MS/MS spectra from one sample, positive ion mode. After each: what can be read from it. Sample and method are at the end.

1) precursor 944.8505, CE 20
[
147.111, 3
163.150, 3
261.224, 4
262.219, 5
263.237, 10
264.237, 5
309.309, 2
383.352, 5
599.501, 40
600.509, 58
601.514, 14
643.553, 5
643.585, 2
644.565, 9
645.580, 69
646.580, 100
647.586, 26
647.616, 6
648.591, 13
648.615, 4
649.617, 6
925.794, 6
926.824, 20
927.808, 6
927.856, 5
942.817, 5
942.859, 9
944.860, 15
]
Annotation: Ion formula probably C60H112NO6+. What was isolated is the M+2 isotope of that ion. Retention 584 s.

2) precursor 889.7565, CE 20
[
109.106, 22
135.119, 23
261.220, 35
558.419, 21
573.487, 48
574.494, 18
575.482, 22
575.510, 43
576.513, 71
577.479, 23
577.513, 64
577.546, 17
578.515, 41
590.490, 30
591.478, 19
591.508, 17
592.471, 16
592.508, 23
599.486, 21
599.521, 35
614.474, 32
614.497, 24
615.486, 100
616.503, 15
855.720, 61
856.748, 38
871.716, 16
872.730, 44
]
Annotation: Small ions: 135.119 C10H15+. No confident formula. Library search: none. Retention 433 s.

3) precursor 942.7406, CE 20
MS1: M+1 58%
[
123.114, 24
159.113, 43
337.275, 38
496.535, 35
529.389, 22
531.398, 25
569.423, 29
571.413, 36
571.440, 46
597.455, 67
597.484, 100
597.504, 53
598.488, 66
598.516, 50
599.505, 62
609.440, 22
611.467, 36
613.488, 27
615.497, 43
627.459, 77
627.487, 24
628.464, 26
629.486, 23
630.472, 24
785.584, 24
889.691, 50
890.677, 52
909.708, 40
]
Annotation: Ion formula C57H100NO9+; adduct and structure open. This scan alone may not settle the call. Retention 297 s.
Peak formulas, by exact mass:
m/z 337.275 C21H37O3+
m/z 529.389 C33H53O5+
m/z 569.423 C36H57O5+
m/z 571.440 C36H59O5+
m/z 597.455 C38H61O5+
m/z 598.488 C38H64NO4+
m/z 599.505 C39H67O4+
m/z 609.440 C35H61O8+
m/z 611.467 C39H63O5+
m/z 613.488 C39H65O5+
m/z 615.497 C39H67O5+
m/z 627.487 C36H67O8+
m/z 629.486 C39H65O6+
m/z 630.472 C38H64NO6+
m/z 889.691 C57H93O7+

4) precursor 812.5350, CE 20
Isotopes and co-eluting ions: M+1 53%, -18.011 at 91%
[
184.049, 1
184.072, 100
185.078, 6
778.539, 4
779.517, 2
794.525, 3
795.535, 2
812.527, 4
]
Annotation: Ion formula probably C44H79NO10P+. This scan alone may not settle the call. Retention 179 s.

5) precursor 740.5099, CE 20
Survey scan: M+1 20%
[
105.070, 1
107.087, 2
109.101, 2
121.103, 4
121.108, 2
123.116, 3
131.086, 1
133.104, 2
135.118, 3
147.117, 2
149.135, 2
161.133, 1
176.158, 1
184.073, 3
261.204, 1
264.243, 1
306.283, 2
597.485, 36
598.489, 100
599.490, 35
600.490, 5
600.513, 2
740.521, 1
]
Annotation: Tentatively the lipid PE 36:5 (C41H72NO8P, [M+H]+). What was isolated is the M+2 isotope of that ion. Retention 236 s.

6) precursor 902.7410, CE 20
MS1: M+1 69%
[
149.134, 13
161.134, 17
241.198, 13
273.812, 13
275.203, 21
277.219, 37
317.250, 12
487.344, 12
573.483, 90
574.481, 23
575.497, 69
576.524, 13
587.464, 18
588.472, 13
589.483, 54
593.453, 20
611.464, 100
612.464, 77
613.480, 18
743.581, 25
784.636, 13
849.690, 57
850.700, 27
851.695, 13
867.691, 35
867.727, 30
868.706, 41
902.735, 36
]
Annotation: Ion formula C55H100NO8+; adduct and structure open. This scan alone may not settle the call. Retention 352 s.
Peak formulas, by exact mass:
m/z 149.134 C11H17+
m/z 161.134 C12H17+
m/z 241.198 C18H25+
m/z 275.203 C18H27O2+
m/z 277.219 C18H29O2+
m/z 317.250 C21H33O2+
m/z 487.344 C30H47O5+
m/z 576.524 C33H70NO6+
m/z 589.483 C37H65O5+
m/z 743.581 C46H79O7+
m/z 850.700 C54H92NO6+
m/z 868.706 C54H94NO7+

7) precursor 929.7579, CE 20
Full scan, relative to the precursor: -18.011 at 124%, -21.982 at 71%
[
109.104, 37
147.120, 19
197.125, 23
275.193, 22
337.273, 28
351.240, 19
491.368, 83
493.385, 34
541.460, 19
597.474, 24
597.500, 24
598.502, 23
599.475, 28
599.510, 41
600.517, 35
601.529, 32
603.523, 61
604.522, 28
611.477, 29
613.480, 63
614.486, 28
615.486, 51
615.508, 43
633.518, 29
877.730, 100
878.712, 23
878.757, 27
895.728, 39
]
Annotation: Ion formula probably C57H102NO8+. What was isolated is the M+1 isotope of that ion. Retention 391 s.

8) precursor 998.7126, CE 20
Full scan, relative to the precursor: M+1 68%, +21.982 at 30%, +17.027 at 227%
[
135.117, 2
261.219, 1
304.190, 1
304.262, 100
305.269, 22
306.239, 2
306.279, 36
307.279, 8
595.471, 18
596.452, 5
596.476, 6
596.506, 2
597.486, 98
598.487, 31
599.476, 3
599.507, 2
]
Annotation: C59H101NO9P+; most likely C59H100NO9P as [M+H]+. No structure assigned. Retention 311 s.
Peak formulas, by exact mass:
m/z 305.269 C17H37O4+
m/z 306.279 C20H36NO+
Possible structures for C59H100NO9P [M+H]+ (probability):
CCC=CCC=CCC=CCCCCCCCC(=O)NCCOP(=O)(O)OCC(COC(=O)CCCCCCCC=CCC=CCCCCC)OC(=O)CCCCCCCC=CCC=CCC=CCC: 10%
none of these: 90%

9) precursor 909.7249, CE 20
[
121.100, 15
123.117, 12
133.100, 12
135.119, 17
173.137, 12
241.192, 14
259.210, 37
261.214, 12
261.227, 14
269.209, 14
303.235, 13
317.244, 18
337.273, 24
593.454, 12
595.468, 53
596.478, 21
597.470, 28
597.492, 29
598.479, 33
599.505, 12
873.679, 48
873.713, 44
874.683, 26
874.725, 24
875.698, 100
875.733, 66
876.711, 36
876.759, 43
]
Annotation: Ion formula probably C56H97N2O7+. Retention 373 s.
Peak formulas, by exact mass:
m/z 123.117 C9H15+
m/z 135.119 C10H15+
m/z 241.192 C13H25N2O2+
m/z 303.235 C20H31O2+
m/z 317.244 C16H33N2O4+
m/z 593.454 C34H61N2O6+
m/z 595.468 C34H63N2O6+
m/z 597.492 C39H65O4+
m/z 873.713 C56H93N2O5+
m/z 875.698 C55H91N2O6+

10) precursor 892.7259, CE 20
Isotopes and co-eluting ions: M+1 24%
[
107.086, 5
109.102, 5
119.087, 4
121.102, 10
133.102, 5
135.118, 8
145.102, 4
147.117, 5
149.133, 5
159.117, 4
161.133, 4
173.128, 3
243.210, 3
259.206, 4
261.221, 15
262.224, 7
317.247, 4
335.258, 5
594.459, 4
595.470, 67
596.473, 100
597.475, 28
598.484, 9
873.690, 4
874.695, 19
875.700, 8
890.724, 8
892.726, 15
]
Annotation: Small ions: 149.133 C11H17+, 135.118 C10H15+, 133.102 C10H13+, 121.102 C9H13+, 109.102 C8H13+. No confident formula. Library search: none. Retention 444 s.

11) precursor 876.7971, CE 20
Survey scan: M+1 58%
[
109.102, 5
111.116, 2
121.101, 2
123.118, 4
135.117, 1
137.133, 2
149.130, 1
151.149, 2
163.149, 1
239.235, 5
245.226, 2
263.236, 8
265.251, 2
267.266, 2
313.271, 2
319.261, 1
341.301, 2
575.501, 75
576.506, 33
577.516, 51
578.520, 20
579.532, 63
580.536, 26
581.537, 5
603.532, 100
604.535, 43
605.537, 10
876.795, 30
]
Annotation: Ion formula C55H106NO6+; adduct and structure open. Class: Glycerolipids. Retention 555 s.
Peak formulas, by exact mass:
m/z 109.102 C8H13+
m/z 123.118 C9H15+
m/z 263.236 C18H31O+
m/z 575.501 C37H67O4+
m/z 579.532 C37H71O4+
m/z 876.795 precursor

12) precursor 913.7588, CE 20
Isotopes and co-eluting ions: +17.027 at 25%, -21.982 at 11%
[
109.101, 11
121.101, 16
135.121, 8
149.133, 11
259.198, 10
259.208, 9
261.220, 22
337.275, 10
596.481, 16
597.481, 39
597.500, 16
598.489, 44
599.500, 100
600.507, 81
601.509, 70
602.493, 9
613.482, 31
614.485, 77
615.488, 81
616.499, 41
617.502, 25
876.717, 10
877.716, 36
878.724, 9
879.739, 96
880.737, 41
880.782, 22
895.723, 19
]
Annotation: Ion formula probably C57H102NO7+. What was isolated is the M+1 isotope of that ion. Retention 414 s.

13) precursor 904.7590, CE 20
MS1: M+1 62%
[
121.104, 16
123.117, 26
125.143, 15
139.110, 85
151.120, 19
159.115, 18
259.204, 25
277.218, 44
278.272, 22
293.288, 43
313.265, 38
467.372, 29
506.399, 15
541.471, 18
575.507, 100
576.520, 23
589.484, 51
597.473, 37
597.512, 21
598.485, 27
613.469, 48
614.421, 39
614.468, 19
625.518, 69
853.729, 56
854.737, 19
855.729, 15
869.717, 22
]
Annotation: Ion formula probably C55H102NO8+. This ion alone may not settle the call. Retention 409 s.
Peak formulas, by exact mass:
m/z 123.117 C9H15+
m/z 277.218 C18H29O2+
m/z 575.507 C37H67O4+
m/z 576.520 C33H70NO6+
m/z 589.484 C37H65O5+
m/z 597.473 C35H65O7+
m/z 597.512 C36H69O6+
m/z 613.469 C35H65O8+
m/z 614.468 C34H64NO8+

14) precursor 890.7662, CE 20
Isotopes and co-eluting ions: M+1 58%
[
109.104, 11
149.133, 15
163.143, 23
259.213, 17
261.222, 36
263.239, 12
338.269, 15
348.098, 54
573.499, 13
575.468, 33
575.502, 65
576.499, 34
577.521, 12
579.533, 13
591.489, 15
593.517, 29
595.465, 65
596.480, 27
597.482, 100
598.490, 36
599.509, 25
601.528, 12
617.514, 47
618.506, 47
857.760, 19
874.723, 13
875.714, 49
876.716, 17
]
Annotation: Ion formula C55H102NO7+; adduct and structure open. What was isolated is the M+2 isotope of that ion. Retention 455 s.

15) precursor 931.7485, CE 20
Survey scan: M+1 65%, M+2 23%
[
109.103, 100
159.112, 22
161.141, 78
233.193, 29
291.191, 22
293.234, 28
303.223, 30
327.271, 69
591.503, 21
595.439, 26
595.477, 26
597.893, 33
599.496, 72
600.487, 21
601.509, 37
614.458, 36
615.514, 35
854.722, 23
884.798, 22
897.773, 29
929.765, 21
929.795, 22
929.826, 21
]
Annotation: Losses from the precursor: H2S to 897.773. Small ions: 161.141 C6H17N4O+, 109.103 C8H13+. No confident formula. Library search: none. Retention 447 s.

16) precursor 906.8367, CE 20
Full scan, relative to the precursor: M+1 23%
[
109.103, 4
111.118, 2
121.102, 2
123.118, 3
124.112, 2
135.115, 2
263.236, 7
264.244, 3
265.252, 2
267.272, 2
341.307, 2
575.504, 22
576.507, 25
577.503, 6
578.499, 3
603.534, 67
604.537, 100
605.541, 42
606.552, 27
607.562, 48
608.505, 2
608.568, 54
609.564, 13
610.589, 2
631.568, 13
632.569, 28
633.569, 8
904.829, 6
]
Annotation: Ion formula C57H110NO6+; adduct and structure open. What was isolated is the M+2 isotope of that ion. Retention 586 s.

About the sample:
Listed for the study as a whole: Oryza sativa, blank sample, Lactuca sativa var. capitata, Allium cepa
MS platform: Waters Xevo G2 Q-Tof
This injection: organism: Glycine soja; tissue: seed; biomaterial provider: National BioResource Project; strain: B01167
Dataset: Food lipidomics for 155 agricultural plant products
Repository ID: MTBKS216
